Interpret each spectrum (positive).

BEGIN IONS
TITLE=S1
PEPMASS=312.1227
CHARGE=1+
73.029 198 C3H5O2+
84.960 46
89.060 296
108.044 31
133.086 161
156.012 147
156.077 94
174.901 42
192.911 52
210.091 44 C14H12NO+
220.905 34
248.901 173
266.081 999 C16H12NO3+ (loss of C2H6O)
266.912 52
267.085 196
284.092 750 C16H14NO4+ (loss of C2H4)
285.095 103
312.123 95 precursor
END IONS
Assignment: Ion C18H18NO4+, likely [M+H]+ of C18H17NO4; structure open. A better scan would help confirm this. Retention 3.1 min.

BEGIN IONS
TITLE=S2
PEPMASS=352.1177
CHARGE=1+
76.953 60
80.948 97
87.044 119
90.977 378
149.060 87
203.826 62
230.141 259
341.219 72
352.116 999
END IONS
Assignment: Best ion formula, uncertain: C18H19NNaO5+. This ion alone may not settle the call. Retention 3.2 min.

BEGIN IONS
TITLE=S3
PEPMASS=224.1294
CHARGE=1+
58.066 137 C3H8N+
60.081 78 C3H10N+
73.029 312 C3H5O2+
79.055 101 C6H7+
89.060 179
93.070 332 C7H9+
113.964 365
121.065 231 C8H9O+
124.087 98
125.071 117
131.974 115
141.959 339
155.975 121
159.969 355
165.055 437 C9H9O3+ (loss of C3H9N)
177.956 85
200.973 139
224.129 999 precursor
END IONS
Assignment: Best ion formula, uncertain: C12H18NO3+. Retention 3.2 min.

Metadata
Source: Homo sapiens
Acquired on: Q Exactive
Method: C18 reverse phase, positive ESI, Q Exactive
Run type: standard
Extract: ethanol-water (9:1)
Repository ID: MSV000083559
